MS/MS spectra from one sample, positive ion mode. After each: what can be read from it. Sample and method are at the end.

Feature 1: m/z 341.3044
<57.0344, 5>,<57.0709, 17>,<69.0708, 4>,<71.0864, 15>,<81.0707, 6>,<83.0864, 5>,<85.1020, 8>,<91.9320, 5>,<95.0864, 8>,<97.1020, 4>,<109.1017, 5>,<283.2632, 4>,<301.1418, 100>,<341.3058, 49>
Composition C21H41O3+; not identified further. Possibly formed in the source. Some main peaks are unassigned, so the spectrum may be mixed. tR 15.0 min.

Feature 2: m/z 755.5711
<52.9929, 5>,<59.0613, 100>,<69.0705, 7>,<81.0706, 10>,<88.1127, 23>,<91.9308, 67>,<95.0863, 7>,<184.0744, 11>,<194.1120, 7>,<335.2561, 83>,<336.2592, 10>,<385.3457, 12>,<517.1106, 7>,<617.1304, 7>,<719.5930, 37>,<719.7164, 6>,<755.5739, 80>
Low-mass fragments fit 95.0863 C7H11+, 88.1127 C5H14N+, 81.0706 C6H9+, 69.0705 C5H9+, 59.0613 C2H7N2+. tR 15.1 min.

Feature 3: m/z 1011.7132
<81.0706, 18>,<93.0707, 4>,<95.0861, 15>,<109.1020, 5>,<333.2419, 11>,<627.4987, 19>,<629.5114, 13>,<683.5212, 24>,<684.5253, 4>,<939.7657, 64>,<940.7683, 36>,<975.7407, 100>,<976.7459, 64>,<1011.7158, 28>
Precursor loses HCl to 975.7407. Low-mass fragments fit 109.1020 C8H13+, 95.0861 C7H11+, 81.0706 C6H9+. tR 15.1 min.

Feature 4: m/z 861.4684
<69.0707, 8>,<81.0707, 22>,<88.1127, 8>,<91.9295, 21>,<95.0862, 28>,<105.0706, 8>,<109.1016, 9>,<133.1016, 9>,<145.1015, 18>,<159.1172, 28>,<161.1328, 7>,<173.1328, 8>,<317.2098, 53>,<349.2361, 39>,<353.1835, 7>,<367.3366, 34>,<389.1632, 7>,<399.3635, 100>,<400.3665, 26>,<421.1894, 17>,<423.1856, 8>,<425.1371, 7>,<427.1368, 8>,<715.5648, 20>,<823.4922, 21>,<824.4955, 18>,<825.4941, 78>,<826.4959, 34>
Precursor loses HCl to 825.4941. Low-mass fragments fit 159.1172 C12H15+, 145.1015 C11H13+, 133.1016 C10H13+, 109.1016 C8H13+, 105.0706 C8H9+, 95.0862 C7H11+, 88.1127 C5H14N+, 81.0707 C6H9+, 69.0707 C5H9+. tR 15.1 min.

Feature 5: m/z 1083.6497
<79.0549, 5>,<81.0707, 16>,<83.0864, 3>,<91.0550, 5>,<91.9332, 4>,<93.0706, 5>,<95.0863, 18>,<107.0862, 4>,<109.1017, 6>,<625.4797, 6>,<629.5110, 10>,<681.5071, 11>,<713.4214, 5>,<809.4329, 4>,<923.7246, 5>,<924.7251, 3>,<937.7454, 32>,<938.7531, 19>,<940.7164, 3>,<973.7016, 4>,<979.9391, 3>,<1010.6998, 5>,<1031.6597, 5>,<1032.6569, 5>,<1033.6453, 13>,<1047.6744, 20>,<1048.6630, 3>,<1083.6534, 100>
Precursor loses HCl to 1047.6744. Low-mass fragments fit 109.1017 C8H13+, 107.0862 C8H11+, 95.0863 C7H11+, 93.0706 C7H9+, 91.0550 C7H7+, 83.0864 C6H11+, 81.0707 C6H9+, 79.0549 C6H7+. Often a marker: 91.0550 (benzyl or tropylium); isomers are possible. tR 15.1 min.

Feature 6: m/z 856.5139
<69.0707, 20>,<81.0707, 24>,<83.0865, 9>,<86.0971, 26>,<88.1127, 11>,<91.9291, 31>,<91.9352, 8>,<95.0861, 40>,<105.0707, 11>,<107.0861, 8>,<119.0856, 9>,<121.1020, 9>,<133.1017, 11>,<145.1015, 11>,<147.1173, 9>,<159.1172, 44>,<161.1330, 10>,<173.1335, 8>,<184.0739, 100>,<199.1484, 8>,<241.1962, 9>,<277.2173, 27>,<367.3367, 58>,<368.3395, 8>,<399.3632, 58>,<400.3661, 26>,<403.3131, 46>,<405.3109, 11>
Low-mass fragments fit 173.1335 C13H17+, 161.1330 C12H17+, 159.1172 C12H15+, 147.1173 C11H15+, 145.1015 C11H13+, 133.1017 C10H13+, 121.1020 C9H13+, 107.0861 C8H11+, 105.0707 C8H9+, 95.0861 C7H11+, 88.1127 C5H14N+, 86.0971 C5H12N+, 83.0865 C6H11+, 81.0707 C6H9+, 69.0707 C5H9+. tR 15.2 min.

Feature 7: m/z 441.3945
<57.0708, 37> <C4H9+>,<59.0614, 100>,<71.0865, 38> <C5H11+>,<85.1019, 24> <C6H13+>,<88.1127, 8>,<91.9301, 9>,<101.0602, 39> <C5H9O2+>,<111.0446, 32> <C6H7O2+>,<129.0551, 38> <C6H9O3+>,<147.0656, 22> <C6H11O4+>,<170.0751, 4>,<251.8684, 5>
C27H53O4+; most likely C27H52O4 as [M+H]+. No structure assigned. Class: Fatty Acyls. tR 15.2 min.
Chance of each structure for C27H52O4 [M+H]+: 0.14 CCCCCCCCCCCCCOC(=O)CCCCC(=O)OCCCCCCCC (in silico) | 0.86 something else

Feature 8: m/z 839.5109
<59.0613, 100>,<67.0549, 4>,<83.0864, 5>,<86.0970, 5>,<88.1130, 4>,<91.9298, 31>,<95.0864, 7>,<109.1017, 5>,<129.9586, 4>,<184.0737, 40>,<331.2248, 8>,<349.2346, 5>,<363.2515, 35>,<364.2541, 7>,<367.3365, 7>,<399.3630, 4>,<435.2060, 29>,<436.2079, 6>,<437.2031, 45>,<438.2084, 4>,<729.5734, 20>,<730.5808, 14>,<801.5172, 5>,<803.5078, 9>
Low-mass fragments fit 109.1017 C8H13+, 95.0864 C7H11+, 59.0613 C2H7N2+. tR 15.3 min.

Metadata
Organism or sample type: Homo sapiens
MS platform: Q-Exactive
Preparation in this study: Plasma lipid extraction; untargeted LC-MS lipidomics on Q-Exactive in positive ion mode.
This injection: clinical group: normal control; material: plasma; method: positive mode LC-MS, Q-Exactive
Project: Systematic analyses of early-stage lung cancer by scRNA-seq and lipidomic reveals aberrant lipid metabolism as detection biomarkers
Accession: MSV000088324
